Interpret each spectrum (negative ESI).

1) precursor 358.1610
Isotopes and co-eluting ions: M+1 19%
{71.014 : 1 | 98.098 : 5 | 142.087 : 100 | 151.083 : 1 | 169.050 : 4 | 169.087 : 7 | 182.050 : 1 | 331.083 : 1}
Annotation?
Low-mass fragments fit 98.098 C6H12N-. Tentative formulas, best first: C15H24N3O7- (90% of fragment height). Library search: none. RT 107 s. Collision energy 30.

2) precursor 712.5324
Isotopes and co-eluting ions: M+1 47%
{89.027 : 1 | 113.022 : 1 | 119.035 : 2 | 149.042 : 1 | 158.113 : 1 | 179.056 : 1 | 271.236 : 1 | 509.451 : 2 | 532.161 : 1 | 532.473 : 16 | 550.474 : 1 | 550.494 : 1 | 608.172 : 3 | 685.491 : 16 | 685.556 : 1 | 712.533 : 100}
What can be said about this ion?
Ion formula C40H74NO9-; adduct and structure open. This scan alone may not settle the call. RT 111 s. Collision energy 30.

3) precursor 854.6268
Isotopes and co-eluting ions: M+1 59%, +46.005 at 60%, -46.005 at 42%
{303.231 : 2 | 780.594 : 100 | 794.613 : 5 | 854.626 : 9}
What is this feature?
Ion formula C48H89NO9P-; adduct and structure open. RT 111 s. Collision energy 30.

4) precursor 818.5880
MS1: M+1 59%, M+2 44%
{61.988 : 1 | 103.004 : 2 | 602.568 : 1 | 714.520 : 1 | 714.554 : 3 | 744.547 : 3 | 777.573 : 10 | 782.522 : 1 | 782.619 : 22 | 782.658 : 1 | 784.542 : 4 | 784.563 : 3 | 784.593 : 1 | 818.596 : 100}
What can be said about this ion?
Probably HexCer 39:2;O3, C45H85NO9, as [M+Cl]-. Another ion of the same compound would help confirm this. Confidence 0.88. RT 111 s. Collision energy 30.
Annotated peaks: 818.596: C45H85ClNO9- precursor; 784.542: C44H79ClNO8- (CH6O lost); 782.619: C45H84NO9- (HCl lost); 744.547: C42H79ClNO7- (C3H6O2 lost); 714.554: C40H76NO9- (C5H9Cl lost); 714.520: C44H73ClNO4- (CH12O5 lost); 103.004: C3H3O4-

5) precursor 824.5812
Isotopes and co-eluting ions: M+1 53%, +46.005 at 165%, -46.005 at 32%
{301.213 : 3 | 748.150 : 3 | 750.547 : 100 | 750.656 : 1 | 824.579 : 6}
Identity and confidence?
Ion formula probably C46H83NO9P-. RT 111 s. Collision energy 30.

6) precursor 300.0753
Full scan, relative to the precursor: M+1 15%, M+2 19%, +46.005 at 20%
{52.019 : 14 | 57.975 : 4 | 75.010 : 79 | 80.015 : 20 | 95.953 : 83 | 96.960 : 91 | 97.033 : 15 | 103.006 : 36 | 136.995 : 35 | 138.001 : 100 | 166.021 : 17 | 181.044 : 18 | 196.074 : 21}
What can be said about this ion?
Low-mass fragments fit 80.015 C4H2NO-, 52.019 C3H2N-. Tentative formulas, best first: C9H18NO8S- (78% of fragment height). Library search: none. RT 110 s. Collision energy 30.

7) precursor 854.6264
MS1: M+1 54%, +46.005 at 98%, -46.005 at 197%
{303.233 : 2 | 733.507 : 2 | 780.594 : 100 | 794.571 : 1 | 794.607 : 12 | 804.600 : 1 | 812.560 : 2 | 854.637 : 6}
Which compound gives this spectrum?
Ion formula C48H89NO9P-; adduct and structure open. RT 109 s. Collision energy 30.

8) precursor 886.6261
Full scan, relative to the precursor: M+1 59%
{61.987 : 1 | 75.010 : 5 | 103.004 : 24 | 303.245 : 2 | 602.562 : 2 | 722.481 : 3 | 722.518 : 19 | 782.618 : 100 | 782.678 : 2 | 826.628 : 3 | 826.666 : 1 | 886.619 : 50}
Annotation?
Ion formula probably C48H89NO11P-. Another ion of the same compound would help confirm this. Confidence 0.55. RT 107 s. Collision energy 30.
Annotated peaks: 886.619: C48H89NO11P- precursor; 103.004: C3H3O4-

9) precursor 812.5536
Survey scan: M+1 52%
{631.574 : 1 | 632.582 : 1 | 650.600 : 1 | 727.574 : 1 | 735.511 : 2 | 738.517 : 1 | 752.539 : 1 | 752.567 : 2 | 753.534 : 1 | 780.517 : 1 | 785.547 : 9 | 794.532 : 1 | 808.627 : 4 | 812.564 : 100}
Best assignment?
Ion formula probably C44H79NO10P-. This scan alone may not settle the call. RT 109 s. Collision energy 30.

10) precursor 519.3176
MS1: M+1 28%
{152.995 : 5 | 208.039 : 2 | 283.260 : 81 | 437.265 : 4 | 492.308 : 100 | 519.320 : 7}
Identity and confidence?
Neutral losses: HCN to 492.308. Tentative formulas, best first: C27H43N4O6- (100% of fragment height). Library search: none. RT 109 s. Collision energy 30.

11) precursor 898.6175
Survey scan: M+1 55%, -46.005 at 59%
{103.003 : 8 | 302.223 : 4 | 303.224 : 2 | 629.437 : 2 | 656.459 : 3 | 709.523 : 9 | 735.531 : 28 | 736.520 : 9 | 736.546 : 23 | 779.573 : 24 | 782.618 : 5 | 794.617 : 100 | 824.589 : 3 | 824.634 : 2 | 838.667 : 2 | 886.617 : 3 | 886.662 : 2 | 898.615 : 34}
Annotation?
Ion formula probably C49H89NO11P-. Another ion of the same compound would help confirm this. RT 109 s. Collision energy 30.

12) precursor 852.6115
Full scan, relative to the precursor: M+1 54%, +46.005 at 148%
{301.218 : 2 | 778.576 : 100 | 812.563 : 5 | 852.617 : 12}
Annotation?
Ion formula probably C48H87NO9P-. Confidence 0.52. RT 110 s. Collision energy 30.

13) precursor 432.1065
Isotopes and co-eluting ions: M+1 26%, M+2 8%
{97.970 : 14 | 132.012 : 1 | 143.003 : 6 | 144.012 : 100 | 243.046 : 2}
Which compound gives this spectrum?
Tentative formulas, best first: C16H22N3O9S- (100% of fragment height). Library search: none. RT 108 s. Collision energy 30.

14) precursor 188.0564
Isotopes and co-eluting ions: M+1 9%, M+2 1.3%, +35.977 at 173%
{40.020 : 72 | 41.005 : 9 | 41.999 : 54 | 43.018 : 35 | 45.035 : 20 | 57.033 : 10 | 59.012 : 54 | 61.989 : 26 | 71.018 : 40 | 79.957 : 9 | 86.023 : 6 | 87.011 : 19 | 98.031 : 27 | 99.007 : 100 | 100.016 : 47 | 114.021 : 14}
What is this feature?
Ion formula C7H10NO5-; adduct and structure open. Confidence 0.99. RT 110 s. Collision energy 30.
Annotated peaks: 86.023: C3H4NO2- (C4H6O3 lost); 59.012: C2H3O2- (C5H7NO3 lost); 57.033: C3H5O- (C4H5NO4 lost); 45.035: C2H5O- (C5H5NO4 lost); 43.018: C2H3O- (C5H7NO4 lost); 41.999: CNO- (C6H10O4 lost); 41.005: C2HO- (C5H9NO4 lost); 40.020: C2H2N- (C5H8O5 lost)

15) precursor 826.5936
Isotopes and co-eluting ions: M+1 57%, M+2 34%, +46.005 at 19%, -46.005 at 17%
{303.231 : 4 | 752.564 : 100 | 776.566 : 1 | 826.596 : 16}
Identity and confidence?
Ion formula C46H85NO9P-; adduct and structure open. RT 111 s. Collision energy 30.

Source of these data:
Mass spectrometer: ABI Sciex 6600 TripleTOF
Method: HILIC, negative mode
Run type: pooled QC
Run details: chromatography: HILIC; ACQUITY UPLC BEH Amide (100 x 2.1mm,1.7um); material: Holobiont; sample source: holobiont
Project: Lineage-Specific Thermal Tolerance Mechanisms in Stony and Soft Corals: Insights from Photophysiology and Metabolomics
